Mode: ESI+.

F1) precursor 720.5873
(86.0971, 5%)(C5H12N+) (95.0872, 3%) (125.0783, 4%) (133.1020, 3%) (145.9962, 4%) (146.9816, 4%) (164.0065, 4%) (175.1274, 4%) (184.0731, 100%) (227.1995, 4%) (279.2654, 12%) (383.1820, 4%) (540.4790, 7%) (561.5273, 8%) (577.5181, 8%)(C37H69O4+) (578.5272, 8%)(C33H73NO4P+) (583.5337, 4%) (679.4726, 6%)
Which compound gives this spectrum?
Ion C40H83NO7P+, likely [M+H]+ of C40H82NO7P; structure open. Likely class: Glycerophospholipids. RT 12.4 min.

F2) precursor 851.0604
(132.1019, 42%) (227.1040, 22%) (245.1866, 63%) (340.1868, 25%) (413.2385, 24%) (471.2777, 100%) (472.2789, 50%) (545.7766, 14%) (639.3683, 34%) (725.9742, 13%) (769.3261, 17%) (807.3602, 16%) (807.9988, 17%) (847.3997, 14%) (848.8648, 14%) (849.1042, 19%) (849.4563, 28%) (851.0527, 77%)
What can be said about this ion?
Fragments with one fitting formula: 132.1019 C6H14NO2+. No formula scored well. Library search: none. RT 4.1 min.

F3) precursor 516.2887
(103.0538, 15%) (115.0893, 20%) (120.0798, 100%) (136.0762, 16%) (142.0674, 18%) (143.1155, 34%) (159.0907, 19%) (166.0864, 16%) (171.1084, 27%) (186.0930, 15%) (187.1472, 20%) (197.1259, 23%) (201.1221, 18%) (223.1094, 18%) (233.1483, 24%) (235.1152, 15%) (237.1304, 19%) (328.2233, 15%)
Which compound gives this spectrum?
Fragments with one fitting formula: 159.0907 C10H11N2+, 136.0762 C8H10NO+, 120.0798 C8H10N+, 103.0538 C8H7+. Commonly read as 159.0907 (tryptophan immonium), 136.0762 (tyrosine immonium), 120.0798 (phenylalanine immonium), though other structures fit. No formula scored well. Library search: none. RT 3.6 min.

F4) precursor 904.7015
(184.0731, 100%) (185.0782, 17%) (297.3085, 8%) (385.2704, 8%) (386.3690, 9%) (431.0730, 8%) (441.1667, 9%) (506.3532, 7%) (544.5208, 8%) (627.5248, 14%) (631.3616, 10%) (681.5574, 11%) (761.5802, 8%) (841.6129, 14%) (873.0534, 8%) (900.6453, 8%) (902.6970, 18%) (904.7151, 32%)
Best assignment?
Tentatively the lipid PC O-46:7 (C54H96NO7P, [M+H]+). What was isolated is the M+2 isotope of that ion. RT 9.8 min.

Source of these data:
Organism or sample type: Homo sapiens
MS platform: maXis
Study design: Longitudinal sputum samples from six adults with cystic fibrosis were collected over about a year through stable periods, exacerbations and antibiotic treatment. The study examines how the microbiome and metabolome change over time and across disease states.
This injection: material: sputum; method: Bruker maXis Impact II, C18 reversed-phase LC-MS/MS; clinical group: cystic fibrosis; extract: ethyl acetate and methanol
Study: Longitudinal CF Sputum Samples
Tags: Cystic Fibrosis
